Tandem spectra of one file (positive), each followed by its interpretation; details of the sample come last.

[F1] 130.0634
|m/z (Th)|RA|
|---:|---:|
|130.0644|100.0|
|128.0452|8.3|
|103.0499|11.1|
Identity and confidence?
Best ion formula, uncertain: C9H8N+. A better scan would help confirm this. It comes off at 0.9 min.

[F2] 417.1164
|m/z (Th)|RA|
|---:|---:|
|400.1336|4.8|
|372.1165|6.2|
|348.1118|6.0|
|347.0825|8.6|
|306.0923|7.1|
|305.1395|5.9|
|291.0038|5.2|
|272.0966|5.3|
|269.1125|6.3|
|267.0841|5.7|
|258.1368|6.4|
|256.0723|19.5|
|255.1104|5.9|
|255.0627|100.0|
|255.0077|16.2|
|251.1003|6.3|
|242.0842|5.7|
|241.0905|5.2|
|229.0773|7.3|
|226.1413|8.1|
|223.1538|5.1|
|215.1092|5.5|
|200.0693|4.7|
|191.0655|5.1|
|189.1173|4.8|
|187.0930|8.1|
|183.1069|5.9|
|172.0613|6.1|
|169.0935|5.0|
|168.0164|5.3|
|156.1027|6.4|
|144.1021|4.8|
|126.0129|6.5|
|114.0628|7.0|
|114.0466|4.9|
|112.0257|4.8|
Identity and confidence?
Ion C21H21O9+, likely [M+H]+ of C21H20O9; structure open. Likely class: Flavonoids. Confidence 0.77. It comes off at 3.0 min.
Fragment ions: 267.0841 C13H15O6+ loss of C8H6O3; 255.0627 C15H11O4+ loss of C6H10O5

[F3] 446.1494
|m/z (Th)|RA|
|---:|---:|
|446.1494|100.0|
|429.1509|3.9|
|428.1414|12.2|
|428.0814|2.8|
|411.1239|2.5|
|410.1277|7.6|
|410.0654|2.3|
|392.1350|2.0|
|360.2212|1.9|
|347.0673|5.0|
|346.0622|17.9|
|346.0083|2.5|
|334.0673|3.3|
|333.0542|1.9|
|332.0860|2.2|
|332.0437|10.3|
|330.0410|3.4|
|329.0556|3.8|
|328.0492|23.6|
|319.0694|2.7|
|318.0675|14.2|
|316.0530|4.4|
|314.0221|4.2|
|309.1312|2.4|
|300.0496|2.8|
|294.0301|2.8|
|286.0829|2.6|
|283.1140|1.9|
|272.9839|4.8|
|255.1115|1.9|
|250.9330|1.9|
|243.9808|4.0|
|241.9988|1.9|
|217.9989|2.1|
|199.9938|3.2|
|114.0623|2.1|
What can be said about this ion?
Losses from the precursor: H2O to 428.1414, 2 H2O to 410.1277. Formula: undetermined. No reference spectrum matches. It comes off at 3.5 min.

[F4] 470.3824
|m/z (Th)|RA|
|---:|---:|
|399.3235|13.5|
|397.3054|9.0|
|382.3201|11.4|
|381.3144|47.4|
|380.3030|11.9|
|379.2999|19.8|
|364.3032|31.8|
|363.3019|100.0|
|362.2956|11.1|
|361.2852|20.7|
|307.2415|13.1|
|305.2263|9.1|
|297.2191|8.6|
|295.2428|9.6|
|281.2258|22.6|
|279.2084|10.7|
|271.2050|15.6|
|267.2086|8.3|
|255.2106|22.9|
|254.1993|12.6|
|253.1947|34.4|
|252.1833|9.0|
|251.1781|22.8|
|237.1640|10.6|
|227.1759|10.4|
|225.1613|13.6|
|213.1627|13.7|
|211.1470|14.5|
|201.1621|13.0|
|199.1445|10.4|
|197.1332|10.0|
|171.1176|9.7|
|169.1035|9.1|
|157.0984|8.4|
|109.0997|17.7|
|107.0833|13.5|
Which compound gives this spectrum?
Best ion formula, uncertain: C27H52NO5+. Confidence 0.59. It comes off at 5.0 min.
Candidates for C27H48O5 [M+NH4]+, with the chance of each: 5b-Cholestane-3a,7a,12a,23R,25-pentol, CC(CC(O)CC(C)(C)O)C1CCC2C3C(O)CC4CC(O)CCC4(C)C3CC(O)C12C: 0.23; CC(C(O)CCC(C)(C)O)C1CCC2C3C(O)CC4CC(O)CCC4(C)C3CC(O)C12C: 0.05; 5beta-Bufol, CC(CCCC(C)(O)CO)C1CCC2C3C(O)CC4CC(O)CCC4(C)C3CC(O)C12C: 0.05; 5b-Cholestane-3a,7a,12a,24,25-pentol, CC(CCC(O)C(C)(C)O)C1CCC2C3C(O)CC4CC(O)CCC4(C)C3CC(O)C12C: 0.04; other: 0.63
Fragment ions: 399.3235 C27H43O2+ loss of H9NO3; 381.3144 C27H41O+ loss of H11NO4; 255.2106 C19H27+; 253.1947 C19H25+; 251.1781 C19H23+; 237.1640 C18H21+; 227.1759 C17H23+; 225.1613 C17H21+; 213.1627 C16H21+; 211.1470 C16H19+; 201.1621 C15H21+; 197.1332 C15H17+; 171.1176 C13H15+; 109.0997 C8H13+; 107.0833 C8H11+

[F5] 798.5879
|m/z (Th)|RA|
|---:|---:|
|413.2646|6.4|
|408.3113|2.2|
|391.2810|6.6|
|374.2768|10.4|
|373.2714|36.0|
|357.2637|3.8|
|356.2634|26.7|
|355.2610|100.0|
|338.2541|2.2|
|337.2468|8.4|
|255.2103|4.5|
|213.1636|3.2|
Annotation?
[2M+NH4]+ of C24H38O4; a weak lead is CC(CCC(=O)O)C1CCC2C3CC(=O)C4CC(O)CCC4(C)C3CCC12C or something close to it. Another ion of the same compound would help confirm this. Confidence 0.58. It comes off at 5.1 min.
Fragment ions: 413.2646 C26H37O4+; 391.2810 C24H39O4+; 373.2714 C24H37O3+; 355.2610 C24H35O2+; 255.2103 C19H27+

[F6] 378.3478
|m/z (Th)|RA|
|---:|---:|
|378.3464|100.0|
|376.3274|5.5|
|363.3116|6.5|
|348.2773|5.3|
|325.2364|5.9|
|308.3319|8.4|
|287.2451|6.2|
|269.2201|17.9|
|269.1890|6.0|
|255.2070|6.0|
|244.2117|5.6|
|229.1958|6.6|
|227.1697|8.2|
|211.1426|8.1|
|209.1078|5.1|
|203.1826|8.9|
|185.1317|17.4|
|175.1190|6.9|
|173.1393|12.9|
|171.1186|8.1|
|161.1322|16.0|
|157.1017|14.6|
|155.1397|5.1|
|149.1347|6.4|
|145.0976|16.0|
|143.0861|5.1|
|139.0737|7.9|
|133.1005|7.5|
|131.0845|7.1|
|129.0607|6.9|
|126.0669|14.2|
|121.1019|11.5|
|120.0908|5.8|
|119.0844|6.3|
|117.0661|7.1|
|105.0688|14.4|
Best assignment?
Fragments with one fitting formula: 161.1322 C12H17+, 121.1019 C9H13+. Formula: undetermined. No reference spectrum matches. It comes off at 6.8 min.

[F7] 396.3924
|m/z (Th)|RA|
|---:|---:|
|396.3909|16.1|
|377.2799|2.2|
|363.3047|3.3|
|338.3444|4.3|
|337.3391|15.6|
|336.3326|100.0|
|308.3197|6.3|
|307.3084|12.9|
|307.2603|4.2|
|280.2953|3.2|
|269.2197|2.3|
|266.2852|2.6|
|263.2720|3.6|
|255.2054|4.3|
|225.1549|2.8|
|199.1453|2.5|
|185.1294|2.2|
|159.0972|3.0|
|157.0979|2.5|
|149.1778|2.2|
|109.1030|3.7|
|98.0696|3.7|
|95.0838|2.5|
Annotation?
Candidate ion formulas, none certain: C24H50N3O+ 0.18. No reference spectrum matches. It comes off at 7.0 min.

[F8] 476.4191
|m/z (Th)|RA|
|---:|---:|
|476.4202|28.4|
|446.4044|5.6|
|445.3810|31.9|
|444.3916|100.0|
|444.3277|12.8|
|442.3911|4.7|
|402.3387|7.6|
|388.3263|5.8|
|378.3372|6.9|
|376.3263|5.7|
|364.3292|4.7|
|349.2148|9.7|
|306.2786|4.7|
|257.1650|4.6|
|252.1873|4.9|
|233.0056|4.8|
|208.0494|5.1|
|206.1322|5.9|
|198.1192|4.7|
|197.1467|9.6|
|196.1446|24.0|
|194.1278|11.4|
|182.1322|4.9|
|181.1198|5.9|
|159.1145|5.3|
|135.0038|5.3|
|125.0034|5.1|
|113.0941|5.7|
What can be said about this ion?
Losses from the precursor: CH4O to 444.3916. Candidate ion formulas, none certain: C29H54N3O2+ 0.19. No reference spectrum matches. It comes off at 7.4 min.

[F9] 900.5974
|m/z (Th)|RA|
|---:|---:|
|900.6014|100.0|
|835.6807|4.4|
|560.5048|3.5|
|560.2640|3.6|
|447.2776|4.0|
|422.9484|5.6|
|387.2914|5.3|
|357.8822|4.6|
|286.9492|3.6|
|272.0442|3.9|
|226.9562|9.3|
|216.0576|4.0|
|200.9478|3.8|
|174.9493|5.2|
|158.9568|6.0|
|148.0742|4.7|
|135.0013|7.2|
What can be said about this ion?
Best ion formula, uncertain: C48H87NO12P+. A better scan would help confirm this. It comes off at 8.2 min.

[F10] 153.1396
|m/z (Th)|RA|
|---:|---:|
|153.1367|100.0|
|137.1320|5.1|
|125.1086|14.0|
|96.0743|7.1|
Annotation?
Composition C9H17N2+; not identified further. A better scan would help confirm this. It comes off at 8.9 min.

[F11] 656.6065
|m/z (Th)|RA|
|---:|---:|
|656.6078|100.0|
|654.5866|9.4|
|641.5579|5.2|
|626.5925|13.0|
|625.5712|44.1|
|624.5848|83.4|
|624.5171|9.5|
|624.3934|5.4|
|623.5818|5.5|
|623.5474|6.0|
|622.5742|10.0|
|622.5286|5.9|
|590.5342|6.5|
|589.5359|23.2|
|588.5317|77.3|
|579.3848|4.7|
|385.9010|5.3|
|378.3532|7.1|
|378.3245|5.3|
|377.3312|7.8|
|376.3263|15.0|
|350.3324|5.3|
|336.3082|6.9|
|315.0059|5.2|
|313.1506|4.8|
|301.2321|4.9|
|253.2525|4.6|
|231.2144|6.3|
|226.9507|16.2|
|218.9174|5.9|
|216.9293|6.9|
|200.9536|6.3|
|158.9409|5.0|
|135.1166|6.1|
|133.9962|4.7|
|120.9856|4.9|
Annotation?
Losses from the precursor: CH2O to 626.5925. Fragments with one fitting formula: 135.1166 C10H15+. Candidate ion formulas, none certain: C42H78N3O2+ 0.21. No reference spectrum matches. It comes off at 10.0 min.

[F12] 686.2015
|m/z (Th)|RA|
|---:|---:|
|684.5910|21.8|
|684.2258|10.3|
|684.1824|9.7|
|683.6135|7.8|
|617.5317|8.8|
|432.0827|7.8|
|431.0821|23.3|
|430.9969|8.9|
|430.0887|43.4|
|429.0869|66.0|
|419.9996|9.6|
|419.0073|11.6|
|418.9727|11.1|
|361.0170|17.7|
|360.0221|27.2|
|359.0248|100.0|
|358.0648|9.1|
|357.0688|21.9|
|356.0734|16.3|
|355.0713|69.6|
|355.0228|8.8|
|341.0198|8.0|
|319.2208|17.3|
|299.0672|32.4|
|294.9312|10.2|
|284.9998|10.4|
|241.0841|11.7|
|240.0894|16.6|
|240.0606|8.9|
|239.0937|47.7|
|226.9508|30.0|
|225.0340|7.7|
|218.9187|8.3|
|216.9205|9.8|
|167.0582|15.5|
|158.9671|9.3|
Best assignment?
Candidate ion formulas, none certain: C31H37NNaO15+ 0.08. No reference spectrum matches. It comes off at 10.4 min.

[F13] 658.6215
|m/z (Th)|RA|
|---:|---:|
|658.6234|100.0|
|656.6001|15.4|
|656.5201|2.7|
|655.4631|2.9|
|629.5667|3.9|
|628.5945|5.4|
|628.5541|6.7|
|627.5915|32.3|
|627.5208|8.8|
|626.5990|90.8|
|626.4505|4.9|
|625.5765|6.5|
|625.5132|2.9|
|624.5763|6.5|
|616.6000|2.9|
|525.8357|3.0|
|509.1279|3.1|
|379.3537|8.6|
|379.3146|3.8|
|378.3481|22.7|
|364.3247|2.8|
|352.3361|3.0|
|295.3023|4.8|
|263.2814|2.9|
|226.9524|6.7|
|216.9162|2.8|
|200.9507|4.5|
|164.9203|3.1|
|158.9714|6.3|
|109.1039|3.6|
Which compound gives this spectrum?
Likely inorganic or metal-containing ion. Confidence 0.80. It comes off at 10.9 min.

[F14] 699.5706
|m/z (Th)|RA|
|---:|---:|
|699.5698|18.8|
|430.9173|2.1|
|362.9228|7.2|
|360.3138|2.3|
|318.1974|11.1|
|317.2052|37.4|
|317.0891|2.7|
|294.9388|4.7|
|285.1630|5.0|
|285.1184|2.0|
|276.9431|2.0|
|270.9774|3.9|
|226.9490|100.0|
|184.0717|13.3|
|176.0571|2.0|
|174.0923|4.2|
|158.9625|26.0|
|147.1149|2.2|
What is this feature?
Likely inorganic or metal-containing ion. Confidence 0.80. It comes off at 11.8 min.

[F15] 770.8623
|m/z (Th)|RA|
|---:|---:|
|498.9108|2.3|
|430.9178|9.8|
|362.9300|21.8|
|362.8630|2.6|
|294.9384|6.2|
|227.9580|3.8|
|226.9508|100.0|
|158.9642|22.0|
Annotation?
Probably not a sample metabolite as such: salt cluster ion, C11H7O18F6Na10+. Confidence 0.90. It comes off at 12.0 min.

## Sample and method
Source given for the study: animalia
Acquired on: maXis
Preparation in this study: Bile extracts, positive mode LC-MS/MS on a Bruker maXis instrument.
Material: bile
Method: positive mode LC-MS/MS, maXis
Dataset: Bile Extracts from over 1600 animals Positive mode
